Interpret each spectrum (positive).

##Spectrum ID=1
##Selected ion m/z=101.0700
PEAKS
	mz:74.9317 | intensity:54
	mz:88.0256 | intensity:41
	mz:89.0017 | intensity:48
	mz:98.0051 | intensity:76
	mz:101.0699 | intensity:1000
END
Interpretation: Ion formula probably C4H9N2O+. This scan alone may not settle the call. RT 749 s.

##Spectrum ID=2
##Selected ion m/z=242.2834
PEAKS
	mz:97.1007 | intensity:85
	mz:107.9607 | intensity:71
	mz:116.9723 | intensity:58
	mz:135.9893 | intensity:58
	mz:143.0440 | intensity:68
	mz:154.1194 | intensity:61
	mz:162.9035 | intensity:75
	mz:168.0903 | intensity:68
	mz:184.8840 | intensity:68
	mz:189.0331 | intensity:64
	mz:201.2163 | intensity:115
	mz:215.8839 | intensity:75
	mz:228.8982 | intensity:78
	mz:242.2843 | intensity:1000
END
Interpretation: Ion formula probably C16H36N+. This scan alone may not settle the call. RT 749 s.

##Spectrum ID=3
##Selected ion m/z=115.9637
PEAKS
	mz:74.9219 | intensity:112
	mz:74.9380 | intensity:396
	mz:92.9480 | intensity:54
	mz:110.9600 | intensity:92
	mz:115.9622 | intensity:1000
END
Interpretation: Likely inorganic or metal-containing ion. This scan alone may not settle the call. Confidence 0.77. RT 756 s.

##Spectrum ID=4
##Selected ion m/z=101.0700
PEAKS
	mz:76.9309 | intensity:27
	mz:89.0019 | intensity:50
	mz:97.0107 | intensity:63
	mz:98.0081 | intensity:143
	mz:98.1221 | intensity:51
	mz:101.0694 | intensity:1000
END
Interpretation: Ion formula probably C4H9N2O+. This scan alone may not settle the call. RT 760 s.

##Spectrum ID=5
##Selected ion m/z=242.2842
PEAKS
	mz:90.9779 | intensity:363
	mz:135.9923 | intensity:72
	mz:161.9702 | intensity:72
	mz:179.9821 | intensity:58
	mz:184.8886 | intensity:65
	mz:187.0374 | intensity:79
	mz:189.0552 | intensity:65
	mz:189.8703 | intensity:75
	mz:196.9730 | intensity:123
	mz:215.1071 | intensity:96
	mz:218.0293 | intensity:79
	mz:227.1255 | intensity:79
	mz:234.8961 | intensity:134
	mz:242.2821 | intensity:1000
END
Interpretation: Ion formula probably C16H36N+. RT 762 s.

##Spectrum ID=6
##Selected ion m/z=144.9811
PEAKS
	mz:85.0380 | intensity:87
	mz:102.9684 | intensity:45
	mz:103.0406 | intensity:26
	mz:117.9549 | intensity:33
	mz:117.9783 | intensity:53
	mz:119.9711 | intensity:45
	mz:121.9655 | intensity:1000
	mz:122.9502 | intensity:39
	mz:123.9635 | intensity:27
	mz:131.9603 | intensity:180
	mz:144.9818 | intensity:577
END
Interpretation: Likely inorganic or metal-containing ion. Confidence 0.80. RT 764 s.

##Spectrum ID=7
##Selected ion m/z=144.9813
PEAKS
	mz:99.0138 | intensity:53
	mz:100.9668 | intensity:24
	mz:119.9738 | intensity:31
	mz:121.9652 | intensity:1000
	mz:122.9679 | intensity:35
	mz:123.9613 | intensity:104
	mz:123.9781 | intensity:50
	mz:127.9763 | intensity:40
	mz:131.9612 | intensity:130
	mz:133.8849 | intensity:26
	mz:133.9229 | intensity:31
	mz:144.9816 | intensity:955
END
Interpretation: Likely inorganic or metal-containing ion. Confidence 0.80. RT 766 s.

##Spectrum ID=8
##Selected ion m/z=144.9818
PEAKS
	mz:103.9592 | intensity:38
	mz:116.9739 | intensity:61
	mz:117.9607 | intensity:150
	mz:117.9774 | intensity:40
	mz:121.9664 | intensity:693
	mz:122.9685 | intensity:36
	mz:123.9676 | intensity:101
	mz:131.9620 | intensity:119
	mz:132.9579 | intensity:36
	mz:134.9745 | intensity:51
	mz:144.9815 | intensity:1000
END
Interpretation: Likely inorganic or metal-containing ion. Confidence 0.80. RT 767 s.

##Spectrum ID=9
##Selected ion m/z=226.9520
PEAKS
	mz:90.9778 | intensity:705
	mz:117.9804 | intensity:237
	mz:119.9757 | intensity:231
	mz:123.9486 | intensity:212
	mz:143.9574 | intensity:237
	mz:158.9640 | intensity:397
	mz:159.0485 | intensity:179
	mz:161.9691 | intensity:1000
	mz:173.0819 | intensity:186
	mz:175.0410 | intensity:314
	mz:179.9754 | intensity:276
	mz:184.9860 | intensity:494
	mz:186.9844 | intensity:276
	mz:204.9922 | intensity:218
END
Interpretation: Likely inorganic or metal-containing ion. Confidence 0.80. RT 767 s.

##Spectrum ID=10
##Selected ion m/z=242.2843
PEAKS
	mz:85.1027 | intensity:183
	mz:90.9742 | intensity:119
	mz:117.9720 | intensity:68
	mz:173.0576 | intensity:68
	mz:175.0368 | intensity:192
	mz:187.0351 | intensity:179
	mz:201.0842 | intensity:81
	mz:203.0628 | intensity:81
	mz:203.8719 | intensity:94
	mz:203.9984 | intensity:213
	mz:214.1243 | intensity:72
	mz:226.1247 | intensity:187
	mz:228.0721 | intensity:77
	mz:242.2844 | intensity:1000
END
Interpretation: Ion formula probably C16H36N+. RT 768 s.

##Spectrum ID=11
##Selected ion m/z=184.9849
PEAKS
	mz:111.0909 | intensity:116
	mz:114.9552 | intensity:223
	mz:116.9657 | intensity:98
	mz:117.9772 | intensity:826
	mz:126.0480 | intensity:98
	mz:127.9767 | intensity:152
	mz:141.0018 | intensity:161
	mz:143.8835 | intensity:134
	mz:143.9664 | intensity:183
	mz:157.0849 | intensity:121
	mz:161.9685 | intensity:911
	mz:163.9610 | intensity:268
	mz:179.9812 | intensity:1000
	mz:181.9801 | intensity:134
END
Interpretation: Likely inorganic or metal-containing ion. This scan alone may not settle the call. Confidence 0.78. RT 771 s.

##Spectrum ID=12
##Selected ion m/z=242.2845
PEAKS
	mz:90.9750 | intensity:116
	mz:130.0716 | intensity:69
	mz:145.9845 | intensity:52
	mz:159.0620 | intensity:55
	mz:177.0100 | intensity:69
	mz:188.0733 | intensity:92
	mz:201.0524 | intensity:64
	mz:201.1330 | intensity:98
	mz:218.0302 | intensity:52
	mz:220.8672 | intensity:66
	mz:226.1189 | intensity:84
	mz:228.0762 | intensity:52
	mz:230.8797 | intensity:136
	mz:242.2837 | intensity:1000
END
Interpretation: Ion formula probably C16H36N+. RT 771 s.

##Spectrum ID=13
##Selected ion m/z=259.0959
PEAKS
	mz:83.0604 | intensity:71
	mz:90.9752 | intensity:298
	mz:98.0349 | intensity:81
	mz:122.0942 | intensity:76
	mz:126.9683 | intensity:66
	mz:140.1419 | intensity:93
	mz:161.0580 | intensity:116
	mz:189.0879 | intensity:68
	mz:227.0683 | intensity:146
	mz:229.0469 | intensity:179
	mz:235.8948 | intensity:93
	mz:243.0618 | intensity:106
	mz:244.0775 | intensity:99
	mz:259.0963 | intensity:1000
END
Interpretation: Ion formula probably C15H15O4+. RT 773 s.

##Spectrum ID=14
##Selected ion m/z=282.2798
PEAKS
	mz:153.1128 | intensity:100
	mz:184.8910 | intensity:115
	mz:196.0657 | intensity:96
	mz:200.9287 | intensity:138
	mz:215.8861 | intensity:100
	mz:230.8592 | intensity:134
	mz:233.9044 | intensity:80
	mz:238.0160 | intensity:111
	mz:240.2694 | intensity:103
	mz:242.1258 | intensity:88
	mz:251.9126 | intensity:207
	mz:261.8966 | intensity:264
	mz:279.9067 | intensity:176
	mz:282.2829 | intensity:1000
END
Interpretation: Mass differences fit C2H2O to 240.2694. RT 784 s.

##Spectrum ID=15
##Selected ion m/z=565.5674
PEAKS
	mz:90.9738 | intensity:35
	mz:190.9004 | intensity:25
	mz:226.9500 | intensity:31
	mz:281.2966 | intensity:124 | assignment:C18H37N2+
	mz:282.2804 | intensity:690 | assignment:C18H36NO+
	mz:283.2816 | intensity:128
	mz:299.3073 | intensity:95 | assignment:C18H39N2O+
	mz:309.3267 | intensity:110 | assignment:C20H41N2+
	mz:310.3098 | intensity:672 | assignment:C20H40NO+
	mz:311.3117 | intensity:136
	mz:312.3150 | intensity:26
	mz:327.3379 | intensity:152 | assignment:C20H43N2O+
	mz:328.3389 | intensity:42
	mz:565.5676 | intensity:1000 | assignment:C36H73N2O2+ precursor
END
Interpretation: [M+H]+ of C36H72N2O2; probably N-[2-(hexadecanoylamino)ethyl]octadecanamide, CCCCCCCCCCCCCCCCCC(=O)NCCNC(=O)CCCCCCCCCCCCCCC or a near isomer. Confidence 0.72. RT 786 s.
Candidates for C36H72N2O2 [M+H]+, with the chance of each: N-[2-(hexadecanoylamino)ethyl]octadecanamide, CCCCCCCCCCCCCCCCCC(=O)NCCNC(=O)CCCCCCCCCCCCCCC (72%); not listed (28%)

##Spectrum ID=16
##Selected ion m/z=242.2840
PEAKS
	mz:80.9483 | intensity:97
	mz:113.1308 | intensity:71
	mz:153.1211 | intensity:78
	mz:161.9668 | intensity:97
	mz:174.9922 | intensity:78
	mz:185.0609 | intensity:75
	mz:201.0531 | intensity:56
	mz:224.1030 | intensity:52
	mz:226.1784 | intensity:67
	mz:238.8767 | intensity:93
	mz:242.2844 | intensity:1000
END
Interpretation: Ion formula probably C16H36N+. RT 791 s.

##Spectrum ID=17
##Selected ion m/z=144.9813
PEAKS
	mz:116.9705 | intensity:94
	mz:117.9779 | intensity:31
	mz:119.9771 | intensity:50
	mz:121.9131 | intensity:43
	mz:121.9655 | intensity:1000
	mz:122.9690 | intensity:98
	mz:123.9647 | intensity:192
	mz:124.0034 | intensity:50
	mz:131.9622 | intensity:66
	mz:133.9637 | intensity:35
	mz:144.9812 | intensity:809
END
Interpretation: Likely inorganic or metal-containing ion. Confidence 0.80. RT 797 s.

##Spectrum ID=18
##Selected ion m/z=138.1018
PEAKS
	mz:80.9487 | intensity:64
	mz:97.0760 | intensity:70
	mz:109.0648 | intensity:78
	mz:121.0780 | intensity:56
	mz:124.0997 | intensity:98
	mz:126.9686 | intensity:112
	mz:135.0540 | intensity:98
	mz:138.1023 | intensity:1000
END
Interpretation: Ion formula probably C7H12N3+. This scan alone may not settle the call. RT 798 s.

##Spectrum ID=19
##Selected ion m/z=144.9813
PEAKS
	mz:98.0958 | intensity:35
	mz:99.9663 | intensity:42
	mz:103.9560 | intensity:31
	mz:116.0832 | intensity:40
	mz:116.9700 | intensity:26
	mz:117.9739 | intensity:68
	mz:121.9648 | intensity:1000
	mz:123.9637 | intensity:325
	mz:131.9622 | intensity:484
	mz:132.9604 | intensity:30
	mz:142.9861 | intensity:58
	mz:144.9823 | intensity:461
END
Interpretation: Likely inorganic or metal-containing ion. Confidence 0.80. RT 798 s.

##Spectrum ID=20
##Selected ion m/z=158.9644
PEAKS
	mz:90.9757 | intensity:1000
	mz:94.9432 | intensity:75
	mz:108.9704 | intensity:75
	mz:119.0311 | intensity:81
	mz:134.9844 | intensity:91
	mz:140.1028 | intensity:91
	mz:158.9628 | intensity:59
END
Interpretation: Reads as salt cluster ion (C2H2O4Na3+). This scan alone may not settle the call. Confidence 0.95. RT 800 s.

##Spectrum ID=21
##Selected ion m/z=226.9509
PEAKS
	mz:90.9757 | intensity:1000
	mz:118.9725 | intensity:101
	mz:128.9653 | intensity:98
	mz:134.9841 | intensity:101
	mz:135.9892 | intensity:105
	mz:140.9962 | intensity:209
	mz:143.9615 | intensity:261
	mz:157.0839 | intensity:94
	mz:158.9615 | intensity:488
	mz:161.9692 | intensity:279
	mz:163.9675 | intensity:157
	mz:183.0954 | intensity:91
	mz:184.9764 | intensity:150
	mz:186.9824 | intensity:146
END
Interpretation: Likely inorganic or metal-containing ion. This scan alone may not settle the call. Confidence 0.78. RT 801 s.

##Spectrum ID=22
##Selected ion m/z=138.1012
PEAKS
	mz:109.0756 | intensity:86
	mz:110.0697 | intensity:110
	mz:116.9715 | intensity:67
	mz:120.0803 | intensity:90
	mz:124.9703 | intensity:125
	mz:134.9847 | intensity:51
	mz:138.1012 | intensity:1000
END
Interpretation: Ion formula probably C7H12N3+. This scan alone may not settle the call. RT 802 s.

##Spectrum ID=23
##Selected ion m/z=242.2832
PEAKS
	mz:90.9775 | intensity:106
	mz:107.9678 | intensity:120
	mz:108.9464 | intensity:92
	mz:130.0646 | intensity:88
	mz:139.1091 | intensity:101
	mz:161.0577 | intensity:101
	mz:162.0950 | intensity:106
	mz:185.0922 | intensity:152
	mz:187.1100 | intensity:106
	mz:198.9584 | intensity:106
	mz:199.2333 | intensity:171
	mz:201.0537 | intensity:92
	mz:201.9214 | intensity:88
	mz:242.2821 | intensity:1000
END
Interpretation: Ion formula probably C16H36N+. This scan alone may not settle the call. RT 803 s.

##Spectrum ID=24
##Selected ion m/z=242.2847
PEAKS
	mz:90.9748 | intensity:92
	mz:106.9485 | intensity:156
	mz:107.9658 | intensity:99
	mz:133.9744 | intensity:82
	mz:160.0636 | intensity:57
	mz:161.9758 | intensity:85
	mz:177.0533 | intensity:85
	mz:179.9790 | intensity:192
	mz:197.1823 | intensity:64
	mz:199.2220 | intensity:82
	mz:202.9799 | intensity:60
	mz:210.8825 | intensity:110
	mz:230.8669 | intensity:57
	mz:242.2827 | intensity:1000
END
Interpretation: Ion formula probably C16H36N+. RT 806 s.

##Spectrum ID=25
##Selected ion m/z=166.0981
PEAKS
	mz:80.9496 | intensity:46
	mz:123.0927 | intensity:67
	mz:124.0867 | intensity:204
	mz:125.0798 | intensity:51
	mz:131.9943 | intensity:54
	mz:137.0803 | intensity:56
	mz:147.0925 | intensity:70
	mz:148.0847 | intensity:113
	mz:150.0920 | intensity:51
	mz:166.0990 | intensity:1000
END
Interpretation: Mass differences fit C2H2O to 124.0867, HNCO to 123.0927. RT 807 s.

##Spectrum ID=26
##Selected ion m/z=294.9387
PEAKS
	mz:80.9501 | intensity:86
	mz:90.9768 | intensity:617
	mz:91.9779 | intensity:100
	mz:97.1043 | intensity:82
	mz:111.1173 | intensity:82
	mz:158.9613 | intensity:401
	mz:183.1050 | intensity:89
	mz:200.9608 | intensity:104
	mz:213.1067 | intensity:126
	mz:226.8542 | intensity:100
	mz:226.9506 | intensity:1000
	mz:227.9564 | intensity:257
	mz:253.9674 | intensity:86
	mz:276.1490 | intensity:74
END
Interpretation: Likely inorganic or metal-containing ion. Confidence 0.80. RT 808 s.

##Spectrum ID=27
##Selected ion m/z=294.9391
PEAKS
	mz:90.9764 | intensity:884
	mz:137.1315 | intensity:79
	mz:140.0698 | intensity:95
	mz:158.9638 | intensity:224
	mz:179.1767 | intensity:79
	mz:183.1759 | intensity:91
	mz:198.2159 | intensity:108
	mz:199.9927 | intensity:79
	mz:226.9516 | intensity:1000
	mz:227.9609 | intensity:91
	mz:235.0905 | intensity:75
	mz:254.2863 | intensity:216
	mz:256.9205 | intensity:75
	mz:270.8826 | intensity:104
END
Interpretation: Likely inorganic or metal-containing ion. Confidence 0.80. RT 809 s.

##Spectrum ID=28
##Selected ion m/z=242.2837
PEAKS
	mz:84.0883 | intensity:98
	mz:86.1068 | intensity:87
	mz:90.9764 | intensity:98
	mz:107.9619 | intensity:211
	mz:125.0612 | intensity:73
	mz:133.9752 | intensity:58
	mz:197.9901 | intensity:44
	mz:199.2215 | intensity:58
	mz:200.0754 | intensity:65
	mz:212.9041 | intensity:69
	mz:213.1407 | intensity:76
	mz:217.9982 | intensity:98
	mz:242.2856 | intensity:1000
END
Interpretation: Ion formula probably C16H36N+. RT 810 s.

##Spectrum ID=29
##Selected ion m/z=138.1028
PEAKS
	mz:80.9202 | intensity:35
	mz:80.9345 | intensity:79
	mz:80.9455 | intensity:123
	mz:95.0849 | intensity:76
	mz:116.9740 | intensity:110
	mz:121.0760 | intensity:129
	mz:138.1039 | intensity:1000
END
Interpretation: Ion formula probably C7H12N3+. RT 811 s.

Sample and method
MS platform: maXis 4G
Run type: blank
Dataset: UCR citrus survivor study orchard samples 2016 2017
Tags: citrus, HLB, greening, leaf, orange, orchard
